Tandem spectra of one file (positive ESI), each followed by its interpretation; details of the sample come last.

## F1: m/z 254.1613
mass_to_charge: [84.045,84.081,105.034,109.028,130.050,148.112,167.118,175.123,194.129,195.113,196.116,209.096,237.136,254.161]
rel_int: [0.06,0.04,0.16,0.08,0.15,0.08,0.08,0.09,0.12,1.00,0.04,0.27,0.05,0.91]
label: ["C4H6NO+",null,"C7H5O+","C6H5O2+",null,null,"C9H15N2O+",null,"C10H16N3O+","C10H15N2O2+",null,null,"C11H17N4O2+","C11H20N5O2+ precursor"]
-> Tentative composition C11H20N5O2+. (p = 0.56). RT = 39 s.
Chance of each structure for C11H19N5O2 [M+H]+: Verpacamide A, NC(N)=NCCCC1NC(=O)C2CCCN2C1=O 0.35; not listed 0.65

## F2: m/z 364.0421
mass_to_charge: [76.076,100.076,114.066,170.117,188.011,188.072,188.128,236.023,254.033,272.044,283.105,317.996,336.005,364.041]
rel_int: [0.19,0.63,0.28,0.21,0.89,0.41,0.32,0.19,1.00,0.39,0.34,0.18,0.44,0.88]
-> Precursor loses C6H8O6 to 188.011. Small ions: 114.066 C4H8N3O+, 76.076 C3H10NO+. No formula scored well. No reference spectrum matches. RT = 41 s

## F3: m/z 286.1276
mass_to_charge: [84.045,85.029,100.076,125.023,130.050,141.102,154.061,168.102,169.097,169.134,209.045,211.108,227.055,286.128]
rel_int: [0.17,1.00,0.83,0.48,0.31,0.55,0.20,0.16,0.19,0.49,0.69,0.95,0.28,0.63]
label: ["C4H6NO+","C4H5O2+","C5H10NO+","C6H5O3+","C5H8NO3+",null,null,"C9H14NO2+",null,null,"C10H9O5+",null,"C10H11O6+","C13H20NO6+ precursor"]
-> Tentative composition C13H20NO6+. This scan alone may not settle the call. (p = 0.81). RT = 42 s.
Chance of each structure for C13H19NO6 [M+H]+: 5-hydroxymethyl-2-furoylcarnitine, C[N+](C)(C)CC(CC(=O)[O-])OC(=O)c1ccc(CO)o1 0.37; C=C(C(=C)C(=O)OC(CC(=O)[O-])C[N+](C)(C)C)C(=O)O 0.05; not listed 0.58

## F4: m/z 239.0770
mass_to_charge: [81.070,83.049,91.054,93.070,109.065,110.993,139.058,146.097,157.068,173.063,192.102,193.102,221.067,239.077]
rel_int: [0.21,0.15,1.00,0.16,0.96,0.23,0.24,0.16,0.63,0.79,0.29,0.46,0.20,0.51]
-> Precursor loses H2O to 221.067. Formula candidates: C9H19O3S2+, score 0.58. The first would be C9H18O3S2 as [M+H]+. Under C9H19O3S2+: main product ions: 221.067 C9H17O2S2+, 173.063 C8H13O2S+, 157.068 C8H13OS+, 139.058 C8H11S+, 110.993 C2H7OS2+, 109.065 C7H9O+, 93.070 C7H9+, 91.054 C7H7+, 83.049 C5H7O+, 81.070 C6H9+. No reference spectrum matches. RT = 43 s

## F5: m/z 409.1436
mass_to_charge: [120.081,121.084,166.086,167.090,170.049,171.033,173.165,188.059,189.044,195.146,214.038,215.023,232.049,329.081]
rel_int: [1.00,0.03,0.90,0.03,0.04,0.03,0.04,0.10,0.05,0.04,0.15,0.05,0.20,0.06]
label: ["C8H10N+",null,"C9H12NO2+",null,"C4H12NO4S+",null,null,null,null,null,"C5H12NO6S+",null,"C11H8N2O4+•","C13H17N2O6S+"]
-> Tentative composition C19H25N2O6S+. (p = 0.64). RT = 46 s

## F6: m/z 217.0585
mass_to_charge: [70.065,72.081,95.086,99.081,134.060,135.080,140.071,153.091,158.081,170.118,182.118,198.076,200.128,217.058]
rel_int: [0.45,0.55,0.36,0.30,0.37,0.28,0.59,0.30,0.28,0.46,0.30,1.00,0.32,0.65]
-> Composition C9H10N2NaO3+; not identified further. Another ion of the same compound would help confirm this. Some main peaks are unassigned, so the spectrum may be mixed. RT = 51 s

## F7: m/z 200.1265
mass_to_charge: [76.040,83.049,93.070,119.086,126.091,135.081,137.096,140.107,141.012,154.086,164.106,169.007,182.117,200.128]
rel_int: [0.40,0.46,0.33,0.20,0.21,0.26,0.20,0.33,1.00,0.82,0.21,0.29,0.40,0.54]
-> Precursor loses H2O to 182.117, 2 H2O to 164.106. Small ions: 93.070 C7H9+, 76.040 C2H6NO2+. No formula scored well. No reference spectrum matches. RT = 62 s

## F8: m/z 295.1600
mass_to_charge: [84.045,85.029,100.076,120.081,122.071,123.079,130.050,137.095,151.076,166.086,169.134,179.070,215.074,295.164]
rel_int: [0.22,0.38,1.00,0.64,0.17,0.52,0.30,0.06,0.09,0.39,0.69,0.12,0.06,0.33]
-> Small ions: 130.050 C5H8NO3+, 120.081 C8H10N+, 85.029 C4H5O2+, 84.045 C4H6NO+. Commonly read as 120.081 (phenylalanine immonium), 84.045 (glutamate or glutamine fragment), though other structures fit. No formula scored well. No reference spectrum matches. RT = 63 s

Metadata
Sample origin: Homo sapiens
Instrument: Q Exactive
Extract: methanol
Clinical group: healthy
Material: urine
Method: C18 positive ESI, Q Exactive
Data set: Amerindians UrbanizationGradient
Tags: feces, urine, skin, urban
